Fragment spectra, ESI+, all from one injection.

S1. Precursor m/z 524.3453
#1 70.0660;138 <C4H8N+>
#2 116.0706;323 <C5H10NO2+>
#3 119.0502;39
#4 120.0810;443 <C8H10N+>
#5 121.0843;39
#6 136.0754;801 <C8H10NO+>
#7 137.0775;81
#8 147.0418;34
#9 169.1338;101 <C9H17N2O+>
#10 170.1361;27
#11 197.1274;77 <C10H17N2O2+>
#12 213.1245;35
#13 217.1331;999 <C13H17N2O+>
#14 218.1366;117
#15 229.1528;43
#16 233.1278;858 <C13H17N2O2+>
#17 234.1308;126
#18 245.1277;689 <C14H17N2O2+>
#19 246.1316;103
#20 261.1224;900 <C14H17N2O3+>
#21 262.1259;140
#22 263.1393;439 <C14H19N2O3+>
#23 264.1406;69
#24 360.1894;300
#25 361.1980;56
#26 408.1910;364
#27 409.1952;70
#28 426.2027;42
ID: Tentative composition C26H46N5O6+. Estimated probability 0.69. RT 3.9 min.

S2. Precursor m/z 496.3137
#1 70.0661;78 <C4H8N+>
#2 120.0804;21
#3 127.0864;367 <C6H11N2O+>
#4 128.0922;35
#5 155.0809;681 <C7H11N2O2+>
#6 156.0873;55 <C5H10N5O+>
#7 183.1492;36
#8 229.1548;999 <C11H21N2O3+>
#9 230.1544;121 <C15H20NO+>
#10 240.1686;64
#11 250.1544;40
#12 251.1557;24
#13 268.1640;40
ID: Tentative composition C24H42N5O6+. Class: Polypeptides. Estimated probability 0.75. RT 4.0 min.

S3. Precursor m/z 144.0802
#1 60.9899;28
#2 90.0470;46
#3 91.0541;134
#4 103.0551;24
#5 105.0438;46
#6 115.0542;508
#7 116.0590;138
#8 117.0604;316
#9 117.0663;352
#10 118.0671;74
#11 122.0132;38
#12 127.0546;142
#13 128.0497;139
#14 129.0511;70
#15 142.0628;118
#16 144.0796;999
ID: The ion is C10H10N+. Possibly formed in the source. RT 4.0 min.

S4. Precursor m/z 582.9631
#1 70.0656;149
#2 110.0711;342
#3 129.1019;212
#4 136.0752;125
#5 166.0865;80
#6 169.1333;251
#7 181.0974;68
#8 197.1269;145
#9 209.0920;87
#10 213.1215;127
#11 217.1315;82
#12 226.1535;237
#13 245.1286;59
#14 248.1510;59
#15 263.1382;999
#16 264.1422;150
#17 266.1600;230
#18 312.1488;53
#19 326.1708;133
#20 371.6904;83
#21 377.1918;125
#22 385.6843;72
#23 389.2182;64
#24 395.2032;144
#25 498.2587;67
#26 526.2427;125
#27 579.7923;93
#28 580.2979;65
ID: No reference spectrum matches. Formula: undetermined. Small ions: 169.1333 C9H17N2O+, 166.0865 C9H12NO2+, 129.1019 C6H13N2O+, 110.0711 C5H8N3+, 70.0656 C4H8N+. RT 4.1 min.

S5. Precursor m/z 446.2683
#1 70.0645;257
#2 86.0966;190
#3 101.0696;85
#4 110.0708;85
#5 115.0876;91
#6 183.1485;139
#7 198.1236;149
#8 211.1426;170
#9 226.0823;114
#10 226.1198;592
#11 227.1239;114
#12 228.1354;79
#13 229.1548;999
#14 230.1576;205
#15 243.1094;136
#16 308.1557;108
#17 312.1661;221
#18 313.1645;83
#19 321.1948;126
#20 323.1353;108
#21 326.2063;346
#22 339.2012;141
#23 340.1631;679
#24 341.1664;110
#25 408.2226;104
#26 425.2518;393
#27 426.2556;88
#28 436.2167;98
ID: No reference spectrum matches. Formula: undetermined. Small ions: 110.0708 C5H8N3+, 86.0966 C5H12N+, 70.0645 C4H8N+. RT 4.1 min.

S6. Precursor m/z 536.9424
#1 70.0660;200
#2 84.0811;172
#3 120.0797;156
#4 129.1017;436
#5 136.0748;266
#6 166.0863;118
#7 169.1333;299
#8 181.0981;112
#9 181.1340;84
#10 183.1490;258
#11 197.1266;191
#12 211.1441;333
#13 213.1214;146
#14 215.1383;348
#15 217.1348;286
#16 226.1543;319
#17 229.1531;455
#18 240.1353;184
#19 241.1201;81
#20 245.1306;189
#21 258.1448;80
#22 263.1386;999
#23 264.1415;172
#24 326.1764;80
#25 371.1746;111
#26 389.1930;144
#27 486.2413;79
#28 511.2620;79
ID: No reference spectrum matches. Formula: undetermined. Small ions: 169.1333 C9H17N2O+, 84.0811 C5H10N+. RT 4.2 min.

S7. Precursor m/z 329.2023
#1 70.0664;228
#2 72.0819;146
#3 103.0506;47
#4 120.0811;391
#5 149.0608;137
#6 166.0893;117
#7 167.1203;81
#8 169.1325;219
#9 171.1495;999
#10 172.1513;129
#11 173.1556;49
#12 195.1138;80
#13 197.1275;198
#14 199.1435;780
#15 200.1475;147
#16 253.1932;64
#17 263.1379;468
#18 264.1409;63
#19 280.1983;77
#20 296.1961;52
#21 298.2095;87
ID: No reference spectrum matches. Formula: undetermined. Small ions: 171.1495 C9H19N2O+, 120.0811 C8H10N+. RT 4.3 min.

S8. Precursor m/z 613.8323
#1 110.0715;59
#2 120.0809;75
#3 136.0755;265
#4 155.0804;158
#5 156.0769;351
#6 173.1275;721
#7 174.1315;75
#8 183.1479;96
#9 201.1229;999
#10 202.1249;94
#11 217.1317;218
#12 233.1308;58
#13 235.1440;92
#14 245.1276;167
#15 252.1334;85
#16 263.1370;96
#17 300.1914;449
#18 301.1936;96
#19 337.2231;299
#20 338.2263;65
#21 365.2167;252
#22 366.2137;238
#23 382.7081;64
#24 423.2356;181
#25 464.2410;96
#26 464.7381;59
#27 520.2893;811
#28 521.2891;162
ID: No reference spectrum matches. Formula: undetermined. Small ions: 156.0769 C6H10N3O2+, 136.0755 C8H10NO+, 120.0809 C8H10N+, 110.0715 C5H8N3+. RT 4.3 min.

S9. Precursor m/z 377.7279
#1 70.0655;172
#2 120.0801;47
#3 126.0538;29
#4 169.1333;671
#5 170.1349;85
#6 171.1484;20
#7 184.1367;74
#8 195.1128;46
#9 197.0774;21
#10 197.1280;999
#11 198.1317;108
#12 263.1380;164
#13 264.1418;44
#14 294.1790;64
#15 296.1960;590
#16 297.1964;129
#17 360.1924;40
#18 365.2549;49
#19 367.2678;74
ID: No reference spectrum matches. Formula: undetermined. Small ions: 169.1333 C9H17N2O+, 70.0655 C4H8N+. RT 4.4 min.

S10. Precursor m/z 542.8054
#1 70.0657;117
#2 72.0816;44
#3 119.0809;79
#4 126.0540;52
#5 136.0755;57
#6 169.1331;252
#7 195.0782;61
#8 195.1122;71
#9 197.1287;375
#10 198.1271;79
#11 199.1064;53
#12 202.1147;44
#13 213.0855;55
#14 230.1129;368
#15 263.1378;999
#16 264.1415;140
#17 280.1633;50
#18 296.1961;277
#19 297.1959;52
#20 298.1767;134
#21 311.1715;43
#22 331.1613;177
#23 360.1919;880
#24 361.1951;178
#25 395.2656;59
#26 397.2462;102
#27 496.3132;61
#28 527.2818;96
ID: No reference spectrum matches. Formula: undetermined. Small ions: 136.0755 C8H10NO+, 119.0809 C4H11N2O2+, 70.0657 C4H8N+. RT 4.4 min.

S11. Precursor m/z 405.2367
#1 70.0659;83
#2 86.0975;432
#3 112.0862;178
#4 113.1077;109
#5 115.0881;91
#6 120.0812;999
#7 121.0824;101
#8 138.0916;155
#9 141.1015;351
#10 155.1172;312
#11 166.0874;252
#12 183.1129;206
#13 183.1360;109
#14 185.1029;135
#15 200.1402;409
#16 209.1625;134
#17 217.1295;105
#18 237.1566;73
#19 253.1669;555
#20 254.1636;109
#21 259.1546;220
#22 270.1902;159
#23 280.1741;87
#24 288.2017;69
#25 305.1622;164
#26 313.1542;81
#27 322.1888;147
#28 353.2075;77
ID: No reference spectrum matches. Formula: undetermined. Small ions: 138.0916 C8H12NO+, 120.0812 C8H10N+, 113.1077 C6H13N2+. RT 4.5 min.

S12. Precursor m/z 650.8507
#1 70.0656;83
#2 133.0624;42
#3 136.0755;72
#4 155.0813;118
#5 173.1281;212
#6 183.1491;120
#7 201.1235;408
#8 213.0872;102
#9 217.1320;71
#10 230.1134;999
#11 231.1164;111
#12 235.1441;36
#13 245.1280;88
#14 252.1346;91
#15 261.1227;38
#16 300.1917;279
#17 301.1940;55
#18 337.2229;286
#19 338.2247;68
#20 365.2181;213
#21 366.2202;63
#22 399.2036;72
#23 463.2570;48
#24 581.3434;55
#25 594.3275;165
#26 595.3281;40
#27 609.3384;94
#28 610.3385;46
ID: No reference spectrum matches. Formula: undetermined. Small ions: 155.0813 C7H11N2O2+, 136.0755 C8H10NO+, 70.0656 C4H8N+. RT 4.6 min.

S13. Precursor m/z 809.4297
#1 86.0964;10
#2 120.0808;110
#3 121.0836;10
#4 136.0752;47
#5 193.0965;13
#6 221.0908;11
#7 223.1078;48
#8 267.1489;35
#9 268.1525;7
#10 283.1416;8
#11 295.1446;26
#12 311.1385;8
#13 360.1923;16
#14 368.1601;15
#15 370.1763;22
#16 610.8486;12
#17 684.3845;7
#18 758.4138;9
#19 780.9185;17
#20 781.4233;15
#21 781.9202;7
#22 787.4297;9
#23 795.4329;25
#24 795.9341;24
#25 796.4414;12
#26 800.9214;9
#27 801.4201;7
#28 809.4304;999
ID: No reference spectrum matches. Formula: undetermined. Small ions: 120.0808 C8H10N+, 86.0964 C5H12N+. RT 4.8 min.

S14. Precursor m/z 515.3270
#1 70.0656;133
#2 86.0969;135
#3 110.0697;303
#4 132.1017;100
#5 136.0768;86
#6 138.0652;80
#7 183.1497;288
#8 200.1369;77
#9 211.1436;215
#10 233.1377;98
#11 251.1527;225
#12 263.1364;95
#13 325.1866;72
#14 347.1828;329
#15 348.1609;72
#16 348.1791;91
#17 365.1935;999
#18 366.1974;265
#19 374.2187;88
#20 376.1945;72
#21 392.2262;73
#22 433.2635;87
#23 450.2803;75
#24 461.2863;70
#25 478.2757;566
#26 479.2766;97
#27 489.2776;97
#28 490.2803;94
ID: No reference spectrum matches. Formula: undetermined. Small ions: 132.1017 C6H14NO2+, 86.0969 C5H12N+, 70.0656 C4H8N+. RT 4.9 min.

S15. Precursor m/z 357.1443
#1 121.0647;577 <C8H9O+>
#2 122.0671;38
#3 137.0230;999 <C7H5O3+>
#4 138.0265;74
#5 138.0909;43 <C8H12NO+>
#6 164.0709;37
#7 164.1067;135 <C10H14NO+ (C9H7NO4 lost)>
#8 192.0652;132 <C10H10NO3+ (C9H11NO2 lost)>
#9 193.0669;25
#10 221.1281;123 <C12H17N2O2+ (C7H4O3 lost)>
#11 357.1439;285 <precursor>
ID: Likely formula C19H20N2O5 ([M+H]+, ion C19H21N2O5+). Estimated probability 0.72. RT 5.0 min.
Candidates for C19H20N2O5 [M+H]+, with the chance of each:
CC1OC(c2cccc(O)c2O)=NC1C(=O)NCCc1ccc(O)cc1 (in silico) 14%
something else 86%

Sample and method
Source given for the study: food fermentation metagenome
MS platform: maXis
Preparation in this study: Standard ethanol extraction; C18 reversed-phase UHPLC on a Bruker maXis Impact, positive polarity LC-MS/MS.
Study design: Untargeted metabolomics of a wide range of commercial cheeses from the Global FoodOmics project, extracted with ethanol. The design compares cheese types and styles, with blanks and standards as controls.
Sample: extract: ethanol; food category: Cheese_cow_semi_hard_or_soft; method: C18 RP-UHPLC, positive, maXis Impact; material: stilton cheese
Dataset: GFOP - Food - Plate7 cheese
